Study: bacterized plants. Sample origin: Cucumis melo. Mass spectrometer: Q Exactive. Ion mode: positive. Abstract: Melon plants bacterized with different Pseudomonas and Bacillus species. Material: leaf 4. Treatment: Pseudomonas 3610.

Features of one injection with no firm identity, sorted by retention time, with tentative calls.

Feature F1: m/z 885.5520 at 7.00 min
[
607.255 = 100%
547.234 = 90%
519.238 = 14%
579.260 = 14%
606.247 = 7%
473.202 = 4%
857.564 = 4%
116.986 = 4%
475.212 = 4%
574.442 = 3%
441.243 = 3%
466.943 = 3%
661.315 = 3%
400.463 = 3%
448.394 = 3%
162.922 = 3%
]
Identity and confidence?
Tentatively Pheophytin-b, C=Cc1c(C)c2cc3nc(c4c5[nH]c(cc6nc(cc1[nH]2)C(C=O)=C6CC)c(C)c5C(=O)C4C(=O)OC)C(CCC(=O)OCC=C(C)CCCC(C)CCCC(C)CCCC(C)C)C3C or a related isomer (C55H72N4O6, [M+H]+). Likely class: Tetrapyrroles and derivatives.
Possible structures for C55H72N4O6 [M+H]+ (probability): Pheophytin-b, C=Cc1c(C)c2cc3nc(c4c5[nH]c(cc6nc(cc1[nH]2)C(C=O)=C6CC)c(C)c5C(=O)C4C(=O)OC)C(CCC(=O)OCC=C(C)CCCC(C)CCCC(C)CCCC(C)C)C3C: 0.65 | none of these: 0.35

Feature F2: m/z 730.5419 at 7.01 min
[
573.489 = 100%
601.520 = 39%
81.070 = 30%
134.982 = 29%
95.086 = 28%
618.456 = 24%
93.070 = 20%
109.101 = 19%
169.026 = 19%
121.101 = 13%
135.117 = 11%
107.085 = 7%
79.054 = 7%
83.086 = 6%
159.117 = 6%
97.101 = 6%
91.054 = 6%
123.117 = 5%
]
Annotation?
Ion formula probably C40H77NO8P+.

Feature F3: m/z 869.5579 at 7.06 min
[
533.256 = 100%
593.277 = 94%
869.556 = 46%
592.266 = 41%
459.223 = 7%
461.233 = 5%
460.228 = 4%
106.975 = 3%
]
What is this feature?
Ion formula probably C55H73N4O5+.
Possible structures for C55H72N4O5 [M+H]+ (probability): C=Cc1c(C)c2cc3nc(c4c5[nH]c(cc6nc(cc1[nH]2)C(C)=C6CC)c(C)c5C(=O)C4C(=O)OC)C(CCC(=O)OCC=C(C)CCC=C(C)CCCC(C)CCCC(C)C)C3C (in silico): 0.13 | none of these: 0.87

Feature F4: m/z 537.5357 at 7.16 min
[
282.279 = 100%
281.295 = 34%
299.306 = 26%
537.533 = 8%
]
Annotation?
Likely N-[2-(hexadecanoylamino)ethyl]hexadecanamide, CCCCCCCCCCCCCCCC(=O)NCCNC(=O)CCCCCCCCCCCCCCC or a close isomer (C34H68N2O2, [M+H]+).
Possible structures for C34H68N2O2 [M+H]+ (probability): N-[2-(hexadecanoylamino)ethyl]hexadecanamide, CCCCCCCCCCCCCCCC(=O)NCCNC(=O)CCCCCCCCCCCCCCC: 0.73 | 2-hexyl-N-[2-(2-hexyldecanoylamino)ethyl]decanamide, CCCCCCCCC(CCCCCC)C(=O)NCCNC(=O)C(CCCCCC)CCCCCCCC: 0.04 | none of these: 0.23

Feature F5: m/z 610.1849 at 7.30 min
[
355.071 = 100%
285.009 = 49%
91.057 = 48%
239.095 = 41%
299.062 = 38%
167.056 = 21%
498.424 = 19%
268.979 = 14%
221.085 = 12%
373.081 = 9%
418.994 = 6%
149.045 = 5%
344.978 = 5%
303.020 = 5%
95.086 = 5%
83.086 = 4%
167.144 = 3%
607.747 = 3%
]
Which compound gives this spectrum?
Reads as siloxane background ion.

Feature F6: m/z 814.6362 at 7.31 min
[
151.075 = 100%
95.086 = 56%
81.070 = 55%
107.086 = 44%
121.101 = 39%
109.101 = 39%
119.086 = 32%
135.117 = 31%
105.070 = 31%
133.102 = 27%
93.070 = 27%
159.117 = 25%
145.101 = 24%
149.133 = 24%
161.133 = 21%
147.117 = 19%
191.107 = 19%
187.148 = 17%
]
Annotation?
Low-mass fragments fit 135.117 C10H15+, 121.101 C9H13+, 119.086 C9H11+, 109.101 C8H13+, 107.086 C8H11+, 105.070 C8H9+, 95.086 C7H11+, 81.070 C6H9+. Formula: undetermined. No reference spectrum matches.

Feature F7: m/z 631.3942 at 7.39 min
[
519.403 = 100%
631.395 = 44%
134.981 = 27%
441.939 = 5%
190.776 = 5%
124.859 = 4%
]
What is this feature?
Ion C31H61NaO9P+, likely [M+Na]+ of C31H61O9P; structure open. Another ion of the same compound would help confirm this.

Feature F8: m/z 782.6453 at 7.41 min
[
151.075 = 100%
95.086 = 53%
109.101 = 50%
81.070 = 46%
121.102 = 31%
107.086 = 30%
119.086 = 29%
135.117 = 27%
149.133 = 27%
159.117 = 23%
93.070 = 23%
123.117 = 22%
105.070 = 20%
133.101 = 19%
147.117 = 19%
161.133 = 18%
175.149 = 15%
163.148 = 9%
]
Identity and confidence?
Ion formula probably C53H84NO3+.
Possible structures for C53H80O3 [M+NH4]+ (probability): CC(C)=CCCC(C)=CCCC(C)=CCCC(C)=CCCC(C)=CCCC(C)=CCCC(C)=CCCC(C)=CC(O)CC(C)=CCC1=CC(=O)C(C)=C(C)C1=O: 0.14 | none of these: 0.86

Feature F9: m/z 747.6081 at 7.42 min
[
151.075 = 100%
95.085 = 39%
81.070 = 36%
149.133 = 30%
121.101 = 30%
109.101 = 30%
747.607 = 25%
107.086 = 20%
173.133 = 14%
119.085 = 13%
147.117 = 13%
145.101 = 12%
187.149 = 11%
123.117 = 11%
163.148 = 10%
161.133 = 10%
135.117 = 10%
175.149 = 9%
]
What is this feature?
Low-mass fragments fit 173.133 C13H17+, 149.133 C11H17+, 121.101 C9H13+, 119.085 C9H11+, 109.101 C8H13+, 107.086 C8H11+, 95.085 C7H11+, 81.070 C6H9+. Ranked ion formulas (unconfirmed): C53H79O2+ (score 0.65, explains 100%). The first would be C53H78O2 as [M+H]+. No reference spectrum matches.

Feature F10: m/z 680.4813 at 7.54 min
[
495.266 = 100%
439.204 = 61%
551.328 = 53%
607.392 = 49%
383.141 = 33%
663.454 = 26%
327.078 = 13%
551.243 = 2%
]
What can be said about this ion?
Losses from the precursor: NH3 to 663.454. [M+NH4]+ of C42H63O4P, probably Tris(2,4-di-tert-butylphenyl)phosphate, CC(C)(C)c1ccc(OP(=O)(Oc2ccc(C(C)(C)C)cc2C(C)(C)C)Oc2ccc(C(C)(C)C)cc2C(C)(C)C)c(C(C)(C)C)c1.
Possible structures for C42H63O4P [M+NH4]+ (probability): Tris(2,4-di-tert-butylphenyl)phosphate, CC(C)(C)c1ccc(OP(=O)(Oc2ccc(C(C)(C)C)cc2C(C)(C)C)Oc2ccc(C(C)(C)C)cc2C(C)(C)C)c(C(C)(C)C)c1: 0.84 | none of these: 0.16

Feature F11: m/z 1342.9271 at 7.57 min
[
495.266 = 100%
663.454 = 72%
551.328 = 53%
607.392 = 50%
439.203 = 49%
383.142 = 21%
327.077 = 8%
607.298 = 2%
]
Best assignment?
Ion formula probably C84H130NO8P2+. Another ion of the same compound would help confirm this. Some main peaks are unassigned, so the spectrum may be mixed.

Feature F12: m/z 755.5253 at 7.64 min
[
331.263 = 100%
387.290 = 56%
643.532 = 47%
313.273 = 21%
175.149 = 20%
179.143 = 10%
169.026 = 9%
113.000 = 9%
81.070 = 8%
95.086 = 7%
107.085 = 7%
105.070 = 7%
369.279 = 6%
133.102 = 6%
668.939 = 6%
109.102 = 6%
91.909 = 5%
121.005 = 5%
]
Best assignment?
Low-mass fragments fit 133.102 C10H13+, 109.102 C8H13+, 107.085 C8H11+, 105.070 C8H9+, 95.086 C7H11+, 81.070 C6H9+. Ranked ion formulas (unconfirmed): C42H76O9P+ (score 0.14, explains 93%). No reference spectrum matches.

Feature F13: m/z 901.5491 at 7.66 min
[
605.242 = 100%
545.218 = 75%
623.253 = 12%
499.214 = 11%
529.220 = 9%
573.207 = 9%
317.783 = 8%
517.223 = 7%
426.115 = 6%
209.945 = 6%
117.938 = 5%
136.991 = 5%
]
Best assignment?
Ion C55H73N4O7+, likely [M+H]+ of C55H72N4O7; structure open.
Possible structures for C55H72N4O7 [M+H]+ (probability): C=Cc1c(C)c2cc3nc(c4c5[nH]c(cc6nc(cc1[nH]2)C(C=O)=C6CC)c(C)c5C(=O)C4(O)C(=O)OC)C(CCC(=O)OCC=C(C)CCCC(C)CCCC(C)CCCC(C)C)C3C: 0.30 | C=Cc1c(C)c2cc3nc(c4c5[nH]c(cc6nc(cc1[nH]2)C(C=O)=C6CC)c(C)c5C(=O)C4C(=O)OC)C(CCC(=O)OCC=C(C)CCCC(C)CCCC(C)CCCC(C)C)C3(C)O (in silico): 0.03 | none of these: 0.67

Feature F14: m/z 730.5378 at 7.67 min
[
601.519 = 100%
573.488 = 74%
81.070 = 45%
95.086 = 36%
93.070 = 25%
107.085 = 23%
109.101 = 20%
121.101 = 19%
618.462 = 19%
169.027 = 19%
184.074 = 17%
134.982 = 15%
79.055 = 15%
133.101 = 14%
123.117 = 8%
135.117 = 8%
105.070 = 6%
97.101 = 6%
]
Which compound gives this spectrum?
Ion C40H77NO8P+, likely [M+H]+ of C40H76NO8P; structure open.
Possible structures for C40H73O8P [M+NH4]+ (probability): CCC=CCC=CCC=CCCCCCCCC(=O)OC(COC(=O)CCCCCCCCCCCCCCCCC)COP(=O)(O)OC: 0.19 | none of these: 0.81

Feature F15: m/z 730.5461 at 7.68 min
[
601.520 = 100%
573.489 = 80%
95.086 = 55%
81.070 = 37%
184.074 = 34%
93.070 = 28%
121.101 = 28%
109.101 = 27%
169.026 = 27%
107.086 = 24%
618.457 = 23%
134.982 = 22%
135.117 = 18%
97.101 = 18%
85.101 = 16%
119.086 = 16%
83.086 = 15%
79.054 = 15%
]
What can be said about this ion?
Low-mass fragments fit 135.117 C10H15+, 121.101 C9H13+, 109.101 C8H13+, 107.086 C8H11+, 97.101 C7H13+, 95.086 C7H11+, 93.070 C7H9+, 81.070 C6H9+. Formula: undetermined. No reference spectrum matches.

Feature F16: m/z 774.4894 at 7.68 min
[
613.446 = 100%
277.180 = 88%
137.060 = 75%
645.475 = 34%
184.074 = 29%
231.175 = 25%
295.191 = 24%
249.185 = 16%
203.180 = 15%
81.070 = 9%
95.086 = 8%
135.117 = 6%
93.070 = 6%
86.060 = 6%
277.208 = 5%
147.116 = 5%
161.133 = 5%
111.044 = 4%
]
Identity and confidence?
Low-mass fragments fit 135.117 C10H15+, 95.086 C7H11+, 93.070 C7H9+, 86.060 C4H8NO+, 81.070 C6H9+. Formula: undetermined. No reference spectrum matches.

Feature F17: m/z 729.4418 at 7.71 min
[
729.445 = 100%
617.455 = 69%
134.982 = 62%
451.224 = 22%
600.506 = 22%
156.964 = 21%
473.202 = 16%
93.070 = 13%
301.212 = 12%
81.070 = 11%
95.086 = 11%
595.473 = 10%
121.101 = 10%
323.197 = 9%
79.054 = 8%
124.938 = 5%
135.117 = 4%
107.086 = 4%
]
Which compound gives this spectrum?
Low-mass fragments fit 135.117 C10H15+, 121.101 C9H13+, 107.086 C8H11+, 95.086 C7H11+, 93.070 C7H9+, 81.070 C6H9+, 79.054 C6H7+. Formula: undetermined. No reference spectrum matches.

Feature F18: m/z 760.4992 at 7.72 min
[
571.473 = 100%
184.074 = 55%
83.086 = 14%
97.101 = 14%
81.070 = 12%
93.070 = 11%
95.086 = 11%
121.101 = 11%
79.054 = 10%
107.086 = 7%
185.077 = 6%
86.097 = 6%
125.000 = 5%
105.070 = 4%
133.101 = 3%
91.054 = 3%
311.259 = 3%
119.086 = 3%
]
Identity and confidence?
Low-mass fragments fit 121.101 C9H13+, 107.086 C8H11+, 97.101 C7H13+, 95.086 C7H11+, 93.070 C7H9+, 83.086 C6H11+, 81.070 C6H9+, 79.054 C6H7+. Formula: undetermined. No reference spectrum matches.

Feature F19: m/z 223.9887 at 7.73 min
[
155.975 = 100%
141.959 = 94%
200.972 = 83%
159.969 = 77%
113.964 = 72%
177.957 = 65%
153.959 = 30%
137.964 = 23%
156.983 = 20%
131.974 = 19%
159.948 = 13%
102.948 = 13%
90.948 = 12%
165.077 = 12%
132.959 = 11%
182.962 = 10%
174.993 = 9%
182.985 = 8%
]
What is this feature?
Reads as inorganic or metal-containing ion.

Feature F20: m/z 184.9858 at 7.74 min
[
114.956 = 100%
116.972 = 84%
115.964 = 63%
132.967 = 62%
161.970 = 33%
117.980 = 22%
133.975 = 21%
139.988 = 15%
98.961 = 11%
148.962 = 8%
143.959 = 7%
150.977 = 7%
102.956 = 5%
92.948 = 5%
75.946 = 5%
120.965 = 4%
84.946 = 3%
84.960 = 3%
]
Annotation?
Reads as inorganic or metal-containing ion.

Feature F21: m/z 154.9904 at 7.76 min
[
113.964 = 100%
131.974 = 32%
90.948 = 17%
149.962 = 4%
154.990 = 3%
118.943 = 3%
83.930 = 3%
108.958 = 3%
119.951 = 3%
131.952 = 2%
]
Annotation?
Reads as inorganic or metal-containing ion.

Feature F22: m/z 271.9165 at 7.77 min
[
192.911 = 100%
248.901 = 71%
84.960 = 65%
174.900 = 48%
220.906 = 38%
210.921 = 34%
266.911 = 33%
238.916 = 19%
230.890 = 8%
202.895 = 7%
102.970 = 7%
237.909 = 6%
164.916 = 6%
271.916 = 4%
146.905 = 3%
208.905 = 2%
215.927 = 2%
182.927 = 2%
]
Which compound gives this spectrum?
Reads as inorganic or metal-containing ion.

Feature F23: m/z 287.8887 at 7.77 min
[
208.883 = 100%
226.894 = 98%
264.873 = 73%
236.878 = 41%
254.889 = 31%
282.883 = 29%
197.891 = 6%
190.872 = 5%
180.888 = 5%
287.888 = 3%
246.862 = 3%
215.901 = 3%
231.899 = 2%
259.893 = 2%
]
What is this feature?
Reads as inorganic or metal-containing ion.

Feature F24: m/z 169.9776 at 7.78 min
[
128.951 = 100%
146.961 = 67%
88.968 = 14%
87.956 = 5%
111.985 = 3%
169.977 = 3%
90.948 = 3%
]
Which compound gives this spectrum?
Reads as inorganic or metal-containing ion.

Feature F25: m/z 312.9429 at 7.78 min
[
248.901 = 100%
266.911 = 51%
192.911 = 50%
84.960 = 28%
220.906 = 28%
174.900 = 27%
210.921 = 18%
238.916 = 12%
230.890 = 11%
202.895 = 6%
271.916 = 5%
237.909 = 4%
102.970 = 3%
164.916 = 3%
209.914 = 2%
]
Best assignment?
Reads as inorganic or metal-containing ion.
